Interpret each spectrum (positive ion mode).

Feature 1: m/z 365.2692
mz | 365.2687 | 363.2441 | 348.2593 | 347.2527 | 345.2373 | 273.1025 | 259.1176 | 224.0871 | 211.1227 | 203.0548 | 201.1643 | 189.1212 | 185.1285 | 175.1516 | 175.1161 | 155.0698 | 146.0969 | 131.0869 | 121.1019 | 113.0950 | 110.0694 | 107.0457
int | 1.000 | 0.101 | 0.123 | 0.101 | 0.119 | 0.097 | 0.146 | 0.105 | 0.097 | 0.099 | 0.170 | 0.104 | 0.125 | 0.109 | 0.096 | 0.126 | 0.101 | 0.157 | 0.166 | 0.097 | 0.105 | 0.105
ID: Best ion formula, uncertain: C22H37O4+. Retention 7.6 min.

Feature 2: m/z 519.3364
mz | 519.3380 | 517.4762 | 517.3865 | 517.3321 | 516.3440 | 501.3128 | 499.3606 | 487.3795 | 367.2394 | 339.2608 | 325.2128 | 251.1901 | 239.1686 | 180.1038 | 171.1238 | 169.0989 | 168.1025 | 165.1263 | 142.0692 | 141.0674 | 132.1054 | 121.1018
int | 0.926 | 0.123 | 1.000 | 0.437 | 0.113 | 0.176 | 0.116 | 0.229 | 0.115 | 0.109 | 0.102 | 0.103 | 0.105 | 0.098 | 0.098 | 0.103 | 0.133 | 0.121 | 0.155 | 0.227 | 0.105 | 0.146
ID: Fragments with one fitting formula: 121.1018 C9H13+. No confident formula. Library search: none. Retention 8.2 min.

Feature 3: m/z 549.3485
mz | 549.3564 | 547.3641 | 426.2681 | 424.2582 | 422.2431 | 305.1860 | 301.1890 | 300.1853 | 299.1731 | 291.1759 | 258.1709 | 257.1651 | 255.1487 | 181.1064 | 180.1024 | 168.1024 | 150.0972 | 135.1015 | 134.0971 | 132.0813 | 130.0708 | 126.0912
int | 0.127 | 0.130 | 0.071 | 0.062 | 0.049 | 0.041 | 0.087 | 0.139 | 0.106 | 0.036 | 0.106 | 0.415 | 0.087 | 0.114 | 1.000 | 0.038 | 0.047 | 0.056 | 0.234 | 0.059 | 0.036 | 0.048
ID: Fragments with one fitting formula: 134.0971 C9H12N+, 132.0813 C9H10N+. No confident formula. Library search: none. Retention 7.3 min.

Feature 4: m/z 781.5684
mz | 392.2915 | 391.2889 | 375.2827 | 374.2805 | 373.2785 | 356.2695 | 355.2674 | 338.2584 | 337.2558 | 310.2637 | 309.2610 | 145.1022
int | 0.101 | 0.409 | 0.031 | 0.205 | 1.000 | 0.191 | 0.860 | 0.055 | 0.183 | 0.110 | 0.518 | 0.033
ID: Best ion formula, uncertain: C48H77O8+. This ion alone may not settle the call. Some main peaks are unassigned, so the spectrum may be mixed. Retention 7.9 min.

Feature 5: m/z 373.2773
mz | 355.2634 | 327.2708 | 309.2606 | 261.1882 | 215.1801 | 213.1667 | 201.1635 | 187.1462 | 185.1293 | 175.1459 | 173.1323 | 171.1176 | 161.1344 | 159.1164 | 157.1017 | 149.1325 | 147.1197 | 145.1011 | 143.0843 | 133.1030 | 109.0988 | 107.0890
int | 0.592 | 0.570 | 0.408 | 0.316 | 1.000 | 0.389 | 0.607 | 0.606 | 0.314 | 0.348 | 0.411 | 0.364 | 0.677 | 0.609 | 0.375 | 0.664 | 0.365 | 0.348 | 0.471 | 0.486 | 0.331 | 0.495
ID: Best ion formula, uncertain: C24H37O3+. (p = 0.84). Retention 7.4 min.
Annotated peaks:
355.2634 C24H35O2+ (H2O lost)
327.2708 C23H35O+ (CH2O2 lost)
215.1801 C16H23+
201.1635 C15H21+
173.1323 C13H17+
171.1176 C13H15+
159.1164 C12H15+
157.1017 C12H13+
149.1325 C11H17+
145.1011 C11H13+

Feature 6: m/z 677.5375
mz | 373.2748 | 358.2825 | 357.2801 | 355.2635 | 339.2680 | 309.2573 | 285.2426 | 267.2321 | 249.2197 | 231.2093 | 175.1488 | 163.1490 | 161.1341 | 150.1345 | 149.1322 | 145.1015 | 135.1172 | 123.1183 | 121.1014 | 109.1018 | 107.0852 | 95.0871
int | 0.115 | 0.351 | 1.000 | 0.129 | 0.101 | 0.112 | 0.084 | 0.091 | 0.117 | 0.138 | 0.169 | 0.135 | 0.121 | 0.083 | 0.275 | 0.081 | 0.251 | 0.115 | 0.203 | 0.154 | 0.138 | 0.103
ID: Fragments with one fitting formula: 163.1490 C12H19+, 149.1322 C11H17+, 145.1015 C11H13+, 135.1172 C10H15+, 121.1014 C9H13+, 109.1018 C8H13+, 107.0852 C8H11+. No confident formula. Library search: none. Retention 8.3 min.

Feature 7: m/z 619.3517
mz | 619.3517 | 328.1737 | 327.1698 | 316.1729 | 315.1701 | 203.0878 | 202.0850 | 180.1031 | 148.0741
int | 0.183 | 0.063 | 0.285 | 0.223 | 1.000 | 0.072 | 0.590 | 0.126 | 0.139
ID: Likely Stercobilinogen, CCC1C(=O)NC(Cc2[nH]c(Cc3[nH]c(CC4NC(=O)C(C)C4CC)c(C)c3CCC(=O)O)c(CCC(=O)O)c2C)C1C (C33H48N4O6, [M+Na]+). (p = 0.76). Retention 7.5 min.
Annotated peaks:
619.3517 precursor
180.1031 C10H14NO2+
148.0741 C7H11NNaO+
Ranked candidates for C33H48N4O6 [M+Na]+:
Stercobilinogen, CCC1C(=O)NC(Cc2[nH]c(Cc3[nH]c(CC4NC(=O)C(C)C4CC)c(C)c3CCC(=O)O)c(CCC(=O)O)c2C)C1C 76%
none of these 24%

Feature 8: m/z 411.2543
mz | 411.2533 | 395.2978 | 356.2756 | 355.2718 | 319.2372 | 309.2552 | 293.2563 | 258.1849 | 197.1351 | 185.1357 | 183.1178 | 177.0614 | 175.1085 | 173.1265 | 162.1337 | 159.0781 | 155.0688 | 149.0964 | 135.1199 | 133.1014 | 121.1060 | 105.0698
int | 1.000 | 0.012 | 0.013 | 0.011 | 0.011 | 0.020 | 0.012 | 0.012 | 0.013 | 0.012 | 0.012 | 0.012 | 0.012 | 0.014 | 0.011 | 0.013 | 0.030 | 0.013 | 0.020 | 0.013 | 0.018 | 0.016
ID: Composition C24H36NaO4+; not identified further. This ion alone may not settle the call. Retention 8.0 min.

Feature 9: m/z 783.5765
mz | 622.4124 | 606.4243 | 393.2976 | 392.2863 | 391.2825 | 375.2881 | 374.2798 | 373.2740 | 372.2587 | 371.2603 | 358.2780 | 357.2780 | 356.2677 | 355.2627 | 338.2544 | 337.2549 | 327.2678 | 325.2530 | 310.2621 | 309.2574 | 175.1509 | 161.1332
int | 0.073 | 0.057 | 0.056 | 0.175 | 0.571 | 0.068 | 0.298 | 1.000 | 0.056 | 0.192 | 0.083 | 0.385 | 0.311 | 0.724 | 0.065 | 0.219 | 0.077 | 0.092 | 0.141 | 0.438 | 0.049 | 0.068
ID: Ion C48H79O8+, likely [M+H]+ of C48H78O8; structure open. A better scan would help confirm this. (p = 0.73). Retention 8.3 min.
Annotated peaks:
393.2976 C24H41O4+
391.2825 C24H39O4+
375.2881 C24H39O3+
373.2740 C24H37O3+
371.2603 C24H35O3+
357.2780 C24H37O2+
355.2627 C24H35O2+
337.2549 C24H33O+
327.2678 C23H35O+
325.2530 C23H33O+
309.2574 C23H33+
161.1332 C12H17+
Ranked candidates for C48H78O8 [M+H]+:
CC(CCC(=O)O)C1CCC2C3C(O)CC4CC(OC(=O)CCC(C)C5CCC6C7C(O)CC8CC(O)CCC8(C)C7CC(O)C56C)CCC4(C)C3CCC12C 27%
CC(CCC(=O)OC1CCC2(C)C(C1)CC(O)C1C2CC(O)C2(C)C(C(C)CCC(=O)O)CCC12)C1CCC2C3CCC4CC(O)CCC4(C)C3CC(O)C12C 7%
CC(CCC(=O)OC1CCC2(C)C(C1)CC(O)C1C2CC(O)C2(C)C(C(C)CCC(=O)O)CCC12)C1CCC2C3C(O)CC4CC(O)CCC4(C)C3CCC12C 5%
none of these 61%

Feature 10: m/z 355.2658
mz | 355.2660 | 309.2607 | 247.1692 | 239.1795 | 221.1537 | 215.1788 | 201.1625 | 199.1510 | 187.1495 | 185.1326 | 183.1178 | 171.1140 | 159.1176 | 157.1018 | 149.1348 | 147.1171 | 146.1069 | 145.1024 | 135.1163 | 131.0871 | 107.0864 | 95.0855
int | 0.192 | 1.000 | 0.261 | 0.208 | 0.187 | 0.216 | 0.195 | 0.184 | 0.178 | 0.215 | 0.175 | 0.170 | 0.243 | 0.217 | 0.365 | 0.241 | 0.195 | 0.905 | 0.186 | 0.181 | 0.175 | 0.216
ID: Composition C24H35O2+; not identified further. Likely class: Steroids and steroid derivatives. May be an in-source fragment. (p = 1.00). Retention 7.8 min.
Annotated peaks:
355.2660 precursor
247.1692 C16H23O2+
239.1795 C18H23+
221.1537 C14H21O2+
215.1788 C16H23+
201.1625 C15H21+
187.1495 C14H19+
185.1326 C14H17+
183.1178 C14H15+
159.1176 C12H15+
157.1018 C12H13+
147.1171 C11H15+
145.1024 C11H13+
135.1163 C10H15+
107.0864 C8H11+
95.0855 C7H11+

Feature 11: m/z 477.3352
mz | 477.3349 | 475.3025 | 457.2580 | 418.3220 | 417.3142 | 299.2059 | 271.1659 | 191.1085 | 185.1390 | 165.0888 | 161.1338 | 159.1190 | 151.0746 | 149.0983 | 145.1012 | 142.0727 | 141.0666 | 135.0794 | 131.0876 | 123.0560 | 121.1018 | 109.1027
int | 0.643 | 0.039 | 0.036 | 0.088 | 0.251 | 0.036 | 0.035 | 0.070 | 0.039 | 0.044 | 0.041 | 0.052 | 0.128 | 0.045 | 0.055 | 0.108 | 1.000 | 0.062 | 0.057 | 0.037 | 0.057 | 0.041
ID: Best ion formula, uncertain: C27H45N2O5+. (p = 0.53). Retention 7.7 min.
Annotated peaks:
477.3349 precursor
417.3142 C25H41N2O3+ (C2H4O2 lost)
161.1338 C12H17+
151.0746 C9H11O2+
145.1012 C11H13+
141.0666 C6H9N2O2+
135.0794 C9H11O+
121.1018 C9H13+
Ranked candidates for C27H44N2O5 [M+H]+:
CCC1C(O)C2C(CCC3(C)C2CC(O)C3C(C)CCc2noc(=O)[nH]2)C2(C)CCC(O)CC12 14%
none of these 86%

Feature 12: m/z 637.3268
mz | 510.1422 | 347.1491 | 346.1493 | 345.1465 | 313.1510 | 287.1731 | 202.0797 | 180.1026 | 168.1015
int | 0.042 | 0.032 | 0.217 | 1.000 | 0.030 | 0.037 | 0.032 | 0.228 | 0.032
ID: Best ion formula, uncertain: C34H45N4O8+. (p = 0.64). Retention 7.3 min.
Annotated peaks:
180.1026 C10H14NO2+

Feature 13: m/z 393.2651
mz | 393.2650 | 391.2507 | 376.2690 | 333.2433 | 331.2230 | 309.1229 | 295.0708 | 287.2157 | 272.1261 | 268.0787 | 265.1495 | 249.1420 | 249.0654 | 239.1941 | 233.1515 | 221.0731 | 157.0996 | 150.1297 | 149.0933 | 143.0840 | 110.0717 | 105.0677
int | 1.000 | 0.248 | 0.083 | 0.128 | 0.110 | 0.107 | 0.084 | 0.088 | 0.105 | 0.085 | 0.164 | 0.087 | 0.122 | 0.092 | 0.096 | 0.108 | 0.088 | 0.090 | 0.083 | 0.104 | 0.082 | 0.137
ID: Best ion formula, uncertain: C23H37O5+. Retention 7.2 min.

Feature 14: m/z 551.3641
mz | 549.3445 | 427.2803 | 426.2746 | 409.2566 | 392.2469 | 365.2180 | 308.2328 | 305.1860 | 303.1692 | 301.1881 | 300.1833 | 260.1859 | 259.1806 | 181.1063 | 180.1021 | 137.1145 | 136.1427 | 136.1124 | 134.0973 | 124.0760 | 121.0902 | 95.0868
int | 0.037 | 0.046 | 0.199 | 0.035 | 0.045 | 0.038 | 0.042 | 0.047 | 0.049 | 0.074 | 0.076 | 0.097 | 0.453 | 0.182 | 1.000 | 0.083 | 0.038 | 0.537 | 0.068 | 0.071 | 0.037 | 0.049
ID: Fragments with one fitting formula: 136.1124 C9H14N+, 134.0973 C9H12N+. No confident formula. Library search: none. Retention 8.3 min.

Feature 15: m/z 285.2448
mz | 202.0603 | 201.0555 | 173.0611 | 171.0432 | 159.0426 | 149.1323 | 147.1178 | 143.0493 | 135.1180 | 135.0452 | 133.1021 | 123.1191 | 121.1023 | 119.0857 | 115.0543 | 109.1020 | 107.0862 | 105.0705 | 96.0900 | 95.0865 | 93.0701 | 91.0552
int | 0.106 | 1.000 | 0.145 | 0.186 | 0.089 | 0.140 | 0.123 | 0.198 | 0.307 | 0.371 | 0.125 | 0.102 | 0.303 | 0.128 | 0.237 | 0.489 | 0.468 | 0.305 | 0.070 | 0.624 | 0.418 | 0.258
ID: Composition C17H33O3+; not identified further. (p = 0.92). Retention 8.0 min.
Annotated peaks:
149.1323 C11H17+
147.1178 C11H15+
135.1180 C10H15+
133.1021 C10H13+
121.1023 C9H13+
119.0857 C9H11+
109.1020 C8H13+
107.0862 C8H11+
105.0705 C8H9+
95.0865 C7H11+
93.0701 C7H9+
91.0552 C7H7+

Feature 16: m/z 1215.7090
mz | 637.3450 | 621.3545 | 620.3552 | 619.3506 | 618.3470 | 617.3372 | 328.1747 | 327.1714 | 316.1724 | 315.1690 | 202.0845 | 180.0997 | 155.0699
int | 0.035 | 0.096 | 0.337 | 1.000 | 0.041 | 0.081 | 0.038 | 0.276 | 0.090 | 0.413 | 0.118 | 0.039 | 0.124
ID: Best ion formula, uncertain: C66H96N8NaO12+. Some main peaks are unassigned, so the spectrum may be mixed. Retention 7.5 min.

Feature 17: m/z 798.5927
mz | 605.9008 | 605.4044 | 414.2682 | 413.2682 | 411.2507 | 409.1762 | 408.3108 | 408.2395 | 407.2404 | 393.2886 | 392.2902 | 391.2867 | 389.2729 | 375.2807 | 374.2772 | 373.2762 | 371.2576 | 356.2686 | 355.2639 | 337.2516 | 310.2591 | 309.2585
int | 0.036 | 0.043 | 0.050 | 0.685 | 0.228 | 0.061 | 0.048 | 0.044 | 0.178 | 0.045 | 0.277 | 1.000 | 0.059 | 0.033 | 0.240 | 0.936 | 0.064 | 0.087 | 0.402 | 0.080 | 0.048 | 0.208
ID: Best ion formula, uncertain: C48H80NO8+. This ion alone may not settle the call. (p = 0.52). Retention 7.9 min.
Annotated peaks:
605.4044 C35H57O8+
413.2682 C26H37O4+
411.2507 C26H35O4+
408.3108 C24H42NO4+
408.2395 C22H34NO6+
407.2404 C23H35O6+
371.2576 C24H35O3+
355.2639 C24H35O2+
337.2516 C24H33O+
309.2585 C23H33+

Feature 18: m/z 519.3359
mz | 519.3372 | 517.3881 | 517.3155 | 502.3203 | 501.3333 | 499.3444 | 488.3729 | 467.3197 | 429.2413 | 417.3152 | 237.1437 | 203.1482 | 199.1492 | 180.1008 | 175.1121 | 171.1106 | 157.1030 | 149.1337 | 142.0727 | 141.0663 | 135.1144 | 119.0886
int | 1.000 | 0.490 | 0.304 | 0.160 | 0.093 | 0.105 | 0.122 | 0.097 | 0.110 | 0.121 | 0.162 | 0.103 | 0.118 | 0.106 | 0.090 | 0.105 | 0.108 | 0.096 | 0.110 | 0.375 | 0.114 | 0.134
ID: Fragments with one fitting formula: 149.1337 C11H17+. No confident formula. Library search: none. Retention 8.2 min.

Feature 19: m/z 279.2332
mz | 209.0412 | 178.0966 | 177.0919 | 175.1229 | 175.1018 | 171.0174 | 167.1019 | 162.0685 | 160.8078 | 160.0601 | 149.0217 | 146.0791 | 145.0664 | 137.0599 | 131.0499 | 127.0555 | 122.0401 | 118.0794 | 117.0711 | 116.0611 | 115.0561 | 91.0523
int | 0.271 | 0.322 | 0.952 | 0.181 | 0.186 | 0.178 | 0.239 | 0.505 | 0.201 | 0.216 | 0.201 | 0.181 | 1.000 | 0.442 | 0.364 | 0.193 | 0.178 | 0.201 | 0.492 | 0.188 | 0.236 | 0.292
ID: Best ion formula, uncertain: C18H31O2+. Some main peaks are unassigned, so the spectrum may be mixed. Retention 7.2 min.

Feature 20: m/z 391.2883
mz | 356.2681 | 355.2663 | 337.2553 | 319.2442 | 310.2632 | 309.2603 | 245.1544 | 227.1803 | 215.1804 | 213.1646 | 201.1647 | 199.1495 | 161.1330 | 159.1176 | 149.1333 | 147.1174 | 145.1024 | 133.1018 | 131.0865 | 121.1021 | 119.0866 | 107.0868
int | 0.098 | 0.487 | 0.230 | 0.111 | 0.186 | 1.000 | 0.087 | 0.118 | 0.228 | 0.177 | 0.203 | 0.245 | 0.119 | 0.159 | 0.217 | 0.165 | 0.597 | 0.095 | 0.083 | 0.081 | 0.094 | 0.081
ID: Composition C24H39O4+; not identified further. Likely class: Steroids and steroid derivatives. May be an in-source fragment. (p = 1.00). Retention 7.8 min.
Annotated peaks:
337.2553 C24H33O+ (3 H2O lost)
319.2442 C24H31+ (H8O4 lost)
245.1544 C16H21O2+
227.1803 C17H23+
215.1804 C16H23+
213.1646 C16H21+
201.1647 C15H21+
199.1495 C15H19+
161.1330 C12H17+
159.1176 C12H15+
149.1333 C11H17+
147.1174 C11H15+
145.1024 C11H13+
133.1018 C10H13+
131.0865 C10H11+
121.1021 C9H13+
119.0866 C9H11+

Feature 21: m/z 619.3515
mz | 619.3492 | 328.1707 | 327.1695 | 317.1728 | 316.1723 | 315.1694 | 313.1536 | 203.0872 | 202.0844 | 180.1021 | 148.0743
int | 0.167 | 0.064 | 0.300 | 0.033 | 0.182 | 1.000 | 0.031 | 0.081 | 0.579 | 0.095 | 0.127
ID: Likely Stercobilinogen, CCC1C(=O)NC(Cc2[nH]c(Cc3[nH]c(CC4NC(=O)C(C)C4CC)c(C)c3CCC(=O)O)c(CCC(=O)O)c2C)C1C (C33H48N4O6, [M+Na]+). (p = 0.76). Retention 7.5 min.
Annotated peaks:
619.3492 precursor
202.0844 C10H13NNaO2+
180.1021 C10H14NO2+
Ranked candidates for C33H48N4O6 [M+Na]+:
Stercobilinogen, CCC1C(=O)NC(Cc2[nH]c(Cc3[nH]c(CC4NC(=O)C(C)C4CC)c(C)c3CCC(=O)O)c(CCC(=O)O)c2C)C1C 76%
none of these 24%

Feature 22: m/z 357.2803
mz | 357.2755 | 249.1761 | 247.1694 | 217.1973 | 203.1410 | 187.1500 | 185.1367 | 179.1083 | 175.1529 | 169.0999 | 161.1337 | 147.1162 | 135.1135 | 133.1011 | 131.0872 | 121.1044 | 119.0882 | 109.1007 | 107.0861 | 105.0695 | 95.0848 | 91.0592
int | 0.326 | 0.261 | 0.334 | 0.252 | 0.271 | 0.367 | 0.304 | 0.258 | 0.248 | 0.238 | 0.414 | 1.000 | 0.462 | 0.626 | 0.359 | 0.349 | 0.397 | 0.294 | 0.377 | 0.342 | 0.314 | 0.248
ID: Composition C24H37O2+; not identified further. Retention 8.2 min.

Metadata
Organism or sample type: Homo sapiens
MS platform: maXis
Study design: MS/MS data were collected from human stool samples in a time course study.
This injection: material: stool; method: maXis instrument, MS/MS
Title: Human Stool Study from Human Stool
Accession: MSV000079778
